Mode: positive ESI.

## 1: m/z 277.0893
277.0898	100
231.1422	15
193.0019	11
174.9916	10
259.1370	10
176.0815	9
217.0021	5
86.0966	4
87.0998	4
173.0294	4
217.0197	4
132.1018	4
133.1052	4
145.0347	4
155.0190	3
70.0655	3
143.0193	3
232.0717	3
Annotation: Low-mass fragments fit 86.0966 C5H12N+, 70.0655 C4H8N+. Commonly read as 86.0966 (leucine or isoleucine immonium), 70.0655 (proline immonium), though other structures fit. No confident formula. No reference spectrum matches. Elutes at 0.4 min.

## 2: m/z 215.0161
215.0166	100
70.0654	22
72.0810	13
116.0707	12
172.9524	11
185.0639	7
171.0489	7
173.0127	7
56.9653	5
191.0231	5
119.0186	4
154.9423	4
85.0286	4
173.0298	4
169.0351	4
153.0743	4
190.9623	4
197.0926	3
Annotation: Low-mass fragments fit 85.0286 C4H5O2+. No confident formula. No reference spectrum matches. Elutes at 0.4 min.

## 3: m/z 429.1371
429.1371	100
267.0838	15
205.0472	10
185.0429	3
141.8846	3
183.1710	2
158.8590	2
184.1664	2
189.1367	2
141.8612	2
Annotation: Ion formula probably C17H26NaO11+. This scan alone may not settle the call. Confidence 0.88. Elutes at 0.4 min.
Peak formulas, by exact mass: 185.0429: C6H10NaO5+; 205.0472: C9H10NaO4+; 267.0838: C11H16NaO6+; 429.1371: C17H26NaO11+ (precursor)

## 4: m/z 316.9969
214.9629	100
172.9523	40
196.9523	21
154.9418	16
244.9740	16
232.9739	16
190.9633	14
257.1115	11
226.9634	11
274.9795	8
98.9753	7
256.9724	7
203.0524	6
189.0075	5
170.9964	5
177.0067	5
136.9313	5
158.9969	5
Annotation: Reads as inorganic or metal-containing ion. Confidence 0.80. Elutes at 0.4 min.

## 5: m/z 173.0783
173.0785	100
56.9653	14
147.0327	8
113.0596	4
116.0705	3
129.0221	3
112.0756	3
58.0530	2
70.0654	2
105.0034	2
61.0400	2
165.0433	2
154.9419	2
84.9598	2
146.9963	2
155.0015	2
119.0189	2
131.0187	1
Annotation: Low-mass fragments fit 116.0705 C5H10NO2+, 70.0654 C4H8N+. Commonly read as 70.0654 (proline immonium), though other structures fit. No confident formula. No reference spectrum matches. Elutes at 0.4 min.

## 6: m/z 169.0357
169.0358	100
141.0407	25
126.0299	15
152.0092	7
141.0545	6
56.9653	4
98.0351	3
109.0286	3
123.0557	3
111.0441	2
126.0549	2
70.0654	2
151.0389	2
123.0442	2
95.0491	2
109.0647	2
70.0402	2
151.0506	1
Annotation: Tentatively Uric acid, O=c1[nH]c(=O)c2[nH]c(O)nc2[nH]1 (C5H4N4O3, [M+H]+). This scan alone may not settle the call. Confidence 0.54. Elutes at 0.4 min.
Structure candidates for C5H4N4O3 [M+H]+, most likely first: Uric acid, O=c1[nH]c(=O)c2[nH]c(O)nc2[nH]1: 0.54; something else: 0.46
Peak formulas, by exact mass: 98.0351: C3H4N3O+; 126.0299: C4H4N3O2+; 141.0407: C4H5N4O2+; 169.0358: C5H5N4O3+ (precursor)

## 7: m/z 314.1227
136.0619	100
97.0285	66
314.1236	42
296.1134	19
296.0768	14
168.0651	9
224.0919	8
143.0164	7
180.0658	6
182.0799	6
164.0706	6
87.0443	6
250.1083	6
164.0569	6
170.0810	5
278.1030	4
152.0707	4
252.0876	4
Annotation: Ion formula probably C14H20NO7+. This spectrum alone may not be enough to confirm it. Elutes at 0.4 min.

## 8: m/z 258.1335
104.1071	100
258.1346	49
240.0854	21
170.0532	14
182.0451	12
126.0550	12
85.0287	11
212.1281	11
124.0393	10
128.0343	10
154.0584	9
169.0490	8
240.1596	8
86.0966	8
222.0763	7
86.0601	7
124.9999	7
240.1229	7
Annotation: The ion is C12H20NO5+. This scan alone may not settle the call. Confidence 0.97. Elutes at 0.4 min.
Peak formulas, by exact mass: 85.0287: C4H5O2+; 86.0601: C4H8NO+; 86.0966: C5H12N+; 104.1071: C5H14NO+; 124.0393: C6H6NO2+; 126.0550: C6H8NO2+; 128.0343: C5H6NO3+; 169.0490: C8H9O4+; 212.1281: C11H18NO3+; 240.1229: C12H18NO4+; 258.1346: C12H20NO5+ (precursor)

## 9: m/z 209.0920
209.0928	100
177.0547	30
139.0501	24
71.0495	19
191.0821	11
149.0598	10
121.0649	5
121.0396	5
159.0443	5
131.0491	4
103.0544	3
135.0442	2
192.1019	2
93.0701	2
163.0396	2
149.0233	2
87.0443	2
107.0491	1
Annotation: C10H13N2O3+; most likely C10H12N2O3 as [M+H]+. No structure assigned. Confidence 0.93. Elutes at 0.4 min.
Structure candidates for C10H12N2O3 [M+H]+, most likely first: 2-(butanoylamino)pyridine-3-carboxylic acid, CCCC(=O)Nc1ncccc1C(=O)O: 0.45; 2-(2-methylpropanoylamino)pyridine-3-carboxylic acid, CC(C)C(=O)Nc1ncccc1C(=O)O: 0.17; something else: 0.38
Peak formulas, by exact mass: 71.0495: C4H7O+; 87.0443: C4H7O2+; 93.0701: C7H9+; 103.0544: C8H7+; 107.0491: C7H7O+; 121.0396: C6H5N2O+; 121.0649: C8H9O+; 131.0491: C9H7O+; 135.0442: C8H7O2+; 139.0501: C6H7N2O2+; 149.0233: C8H5O3+; 149.0598: C9H9O2+; 163.0396: C9H7O3+; 191.0821: C10H11N2O2+; 209.0928: C10H13N2O3+ (precursor)

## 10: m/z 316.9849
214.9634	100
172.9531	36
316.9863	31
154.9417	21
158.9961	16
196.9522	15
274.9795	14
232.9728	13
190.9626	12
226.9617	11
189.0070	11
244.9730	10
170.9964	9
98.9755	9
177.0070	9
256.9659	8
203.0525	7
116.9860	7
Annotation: Reads as inorganic or metal-containing ion. Confidence 0.80. Elutes at 0.4 min.

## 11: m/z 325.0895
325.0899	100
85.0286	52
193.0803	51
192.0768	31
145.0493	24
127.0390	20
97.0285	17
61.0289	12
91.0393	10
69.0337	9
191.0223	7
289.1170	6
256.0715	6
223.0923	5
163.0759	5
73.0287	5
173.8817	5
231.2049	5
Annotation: Ion formula probably C13H18NaO8+. This ion alone may not settle the call. Confidence 0.64. Elutes at 0.4 min.
Peak formulas, by exact mass: 61.0289: C2H5O2+; 69.0337: C4H5O+; 73.0287: C3H5O2+; 85.0286: C4H5O2+; 91.0393: C3H7O3+; 97.0285: C5H5O2+; 127.0390: C6H7O3+; 145.0493: C6H9O4+; 163.0759: C10H11O2+; 325.0899: C13H18NaO8+ (precursor)

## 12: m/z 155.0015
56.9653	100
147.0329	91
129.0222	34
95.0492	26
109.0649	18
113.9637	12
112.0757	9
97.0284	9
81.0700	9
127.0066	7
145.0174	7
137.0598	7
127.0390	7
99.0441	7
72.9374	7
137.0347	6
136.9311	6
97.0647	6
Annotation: Reads as calcium adduct ion (CaC5H7O3+). Confidence 0.52. Elutes at 0.5 min.

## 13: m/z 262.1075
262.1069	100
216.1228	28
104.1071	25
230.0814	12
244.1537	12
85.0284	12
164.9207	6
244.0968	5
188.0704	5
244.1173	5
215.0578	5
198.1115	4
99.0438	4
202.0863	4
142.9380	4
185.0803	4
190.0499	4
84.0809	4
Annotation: Ion formula probably C14H16NO4+. This scan alone may not settle the call. Elutes at 0.5 min.

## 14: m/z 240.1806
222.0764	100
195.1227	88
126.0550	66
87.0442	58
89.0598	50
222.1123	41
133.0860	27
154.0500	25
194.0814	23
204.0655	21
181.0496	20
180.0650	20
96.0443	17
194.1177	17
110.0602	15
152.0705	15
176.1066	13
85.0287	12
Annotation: Ion formula probably C10H26NO5+. Elutes at 0.5 min.

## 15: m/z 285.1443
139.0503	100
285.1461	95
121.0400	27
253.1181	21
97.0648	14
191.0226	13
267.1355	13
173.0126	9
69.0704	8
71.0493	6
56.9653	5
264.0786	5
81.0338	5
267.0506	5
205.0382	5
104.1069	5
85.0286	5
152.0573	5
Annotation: Palythene, CC=CNC1=C(OC)C(=NCC(=O)O)CC(O)(CO)C1; C13H20N2O5, [M+H]+. No standard was run. Class: Carboxylic acids and derivatives. This scan alone may not settle the call. Confidence 0.91. Elutes at 0.5 min.
Structure candidates for C13H20N2O5 [M+H]+, most likely first: Palythene, CC=CNC1=C(OC)C(=NCC(=O)O)CC(O)(CO)C1: 0.91; something else: 0.09
Peak formulas, by exact mass: 69.0704: C5H9+; 71.0493: C4H7O+; 81.0338: C5H5O+; 85.0286: C4H5O2+; 97.0648: C6H9O+; 104.1069: C5H14NO+; 121.0400: C6H5N2O+; 139.0503: C6H7N2O2+; 253.1181: C12H17N2O4+; 285.1461: C13H21N2O5+ (precursor)

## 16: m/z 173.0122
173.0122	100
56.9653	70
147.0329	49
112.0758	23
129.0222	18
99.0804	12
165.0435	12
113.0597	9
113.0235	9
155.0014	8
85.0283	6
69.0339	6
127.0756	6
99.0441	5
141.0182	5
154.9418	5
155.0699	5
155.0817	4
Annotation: Reads as calcium adduct ion (CaC5H9O4+). Confidence 0.53. Elutes at 0.5 min.

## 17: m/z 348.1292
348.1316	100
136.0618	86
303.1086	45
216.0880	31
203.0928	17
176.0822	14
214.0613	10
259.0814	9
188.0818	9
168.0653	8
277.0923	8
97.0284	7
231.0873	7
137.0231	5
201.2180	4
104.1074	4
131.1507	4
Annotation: Tentatively Kinetin Riboside, OCC1OC(n2cnc3c(NCc4ccco4)ncnc32)C(O)C1O (C15H17N5O5, [M+H]+). Confidence 0.66. Elutes at 0.5 min.
Structure candidates for C15H17N5O5 [M+H]+, most likely first: Kinetin Riboside, OCC1OC(n2cnc3c(NCc4ccco4)ncnc32)C(O)C1O: 0.66; something else: 0.34
Peak formulas, by exact mass: 97.0284: C5H5O2+; 136.0618: C5H6N5+; 137.0231: C7H5O3+; 168.0653: C8H10NO3+; 176.0822: C9H10N3O+; 188.0818: C10H10N3O+; 203.0928: C10H11N4O+; 214.0613: C11H8N3O2+; 216.0880: C10H10N5O+; 231.0873: C11H11N4O2+; 277.0923: C12H13N4O4+; 303.1086: C14H15N4O4+; 348.1316: C15H18N5O5+ (precursor)

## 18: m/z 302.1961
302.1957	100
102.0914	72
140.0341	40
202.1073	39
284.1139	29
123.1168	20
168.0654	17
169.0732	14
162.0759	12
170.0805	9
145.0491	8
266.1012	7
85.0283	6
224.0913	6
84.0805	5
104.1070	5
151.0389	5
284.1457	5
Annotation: Tentatively CC1(C)CC(O)CC(C)(C)N1CCOC(=O)CCC(=O)O (C15H27NO5, [M+H]+). This scan alone may not settle the call. Confidence 0.69. Elutes at 0.5 min.
Structure candidates for C15H27NO5 [M+H]+, most likely first: CC1(C)CC(O)CC(C)(C)N1CCOC(=O)CCC(=O)O: 0.69; something else: 0.31
Peak formulas, by exact mass: 84.0805: C5H10N+; 85.0283: C4H5O2+; 102.0914: C5H12NO+; 104.1070: C5H14NO+; 123.1168: C9H15+; 140.0341: C6H6NO3+; 145.0491: C6H9O4+; 151.0389: C8H7O3+; 162.0759: C6H12NO4+; 169.0732: C8H11NO3+•; 170.0805: C8H12NO3+; 202.1073: C9H16NO4+; 302.1957: C15H28NO5+ (precursor)

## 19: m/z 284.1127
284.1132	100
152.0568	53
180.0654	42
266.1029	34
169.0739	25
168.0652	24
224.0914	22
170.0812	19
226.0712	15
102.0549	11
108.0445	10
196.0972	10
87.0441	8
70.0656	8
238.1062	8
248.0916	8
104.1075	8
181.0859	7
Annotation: C13H18NO6+; most likely C13H17NO6 as [M+H]+. No structure assigned. Confidence 0.91. Elutes at 0.5 min.
Peak formulas, by exact mass: 70.0656: C4H8N+; 87.0441: C4H7O2+; 102.0549: C4H8NO2+; 104.1075: C5H14NO+; 108.0445: C6H6NO+; 168.0652: C8H10NO3+; 169.0739: C8H11NO3+•; 170.0812: C8H12NO3+; 180.0654: C9H10NO3+; 181.0859: C10H13O3+; 196.0972: C10H14NO3+; 224.0914: C11H14NO4+; 226.0712: C10H12NO5+; 248.0916: C13H14NO4+; 266.1029: C13H16NO5+; 284.1132: C13H18NO6+ (precursor)

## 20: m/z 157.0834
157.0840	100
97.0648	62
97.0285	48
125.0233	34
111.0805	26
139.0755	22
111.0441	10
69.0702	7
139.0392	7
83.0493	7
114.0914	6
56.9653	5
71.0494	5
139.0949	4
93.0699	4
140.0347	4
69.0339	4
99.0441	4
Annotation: Low-mass fragments fit 111.0441 C6H7O2+, 99.0441 C5H7O2+, 97.0285 C5H5O2+, 83.0493 C5H7O+. No confident formula. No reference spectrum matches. Elutes at 0.5 min.

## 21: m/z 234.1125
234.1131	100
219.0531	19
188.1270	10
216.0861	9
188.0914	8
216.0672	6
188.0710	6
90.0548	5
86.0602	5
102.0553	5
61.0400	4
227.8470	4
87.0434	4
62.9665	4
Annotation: Ion formula probably C13H16NO3+. This ion alone may not settle the call. Elutes at 0.5 min.

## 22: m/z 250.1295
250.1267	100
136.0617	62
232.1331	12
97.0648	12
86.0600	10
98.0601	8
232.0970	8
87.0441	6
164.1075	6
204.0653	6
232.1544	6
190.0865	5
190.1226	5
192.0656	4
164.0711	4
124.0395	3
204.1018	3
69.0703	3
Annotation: Low-mass fragments fit 136.0617 C5H6N5+, 98.0601 C5H8NO+, 97.0648 C6H9O+, 87.0441 C4H7O2+, 86.0600 C4H8NO+. Commonly read as 136.0617 (protonated adenine), though other structures fit. Tentative formulas, best first: C11H16N5O2+ (64% of fragment height). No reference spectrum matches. Elutes at 0.5 min.

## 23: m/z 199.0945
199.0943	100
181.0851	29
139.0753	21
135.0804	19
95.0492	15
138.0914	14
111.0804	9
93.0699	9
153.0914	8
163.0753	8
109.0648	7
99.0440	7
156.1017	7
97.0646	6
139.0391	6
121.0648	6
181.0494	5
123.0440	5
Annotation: Ion formula probably C8H16NaO4+. This ion alone may not settle the call. Elutes at 0.5 min.

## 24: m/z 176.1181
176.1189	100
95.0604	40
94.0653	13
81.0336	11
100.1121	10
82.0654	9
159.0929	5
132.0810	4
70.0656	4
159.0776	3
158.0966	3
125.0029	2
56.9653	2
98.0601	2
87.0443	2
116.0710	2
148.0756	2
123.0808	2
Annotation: C10H14N3+; most likely C10H13N3 as [M+H]+. No structure assigned. Confidence 0.83. Elutes at 0.6 min.
Peak formulas, by exact mass: 70.0656: C4H8N+; 82.0654: C5H8N+; 94.0653: C6H8N+; 95.0604: C5H7N2+; 132.0810: C9H10N+; 176.1189: C10H14N3+ (precursor)

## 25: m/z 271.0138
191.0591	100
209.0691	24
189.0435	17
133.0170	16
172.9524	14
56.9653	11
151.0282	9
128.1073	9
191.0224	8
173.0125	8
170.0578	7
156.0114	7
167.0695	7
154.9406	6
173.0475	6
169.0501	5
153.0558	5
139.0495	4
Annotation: No confident formula. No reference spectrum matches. Elutes at 0.6 min.

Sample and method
Organism: Homo sapiens
Acquired on: Q Exactive
Preparation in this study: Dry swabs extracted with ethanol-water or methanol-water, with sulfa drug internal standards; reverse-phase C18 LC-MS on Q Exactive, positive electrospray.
Sample: method: C18 reverse phase, positive ESI, Q Exactive; time: day 34; material: skin swab; treatment: bacteriophage therapy with antibiotics; clinical group: Staphylococcus aureus device infection; extract: ethanol-water (1:1)
Title: Bacteriophage
Tags: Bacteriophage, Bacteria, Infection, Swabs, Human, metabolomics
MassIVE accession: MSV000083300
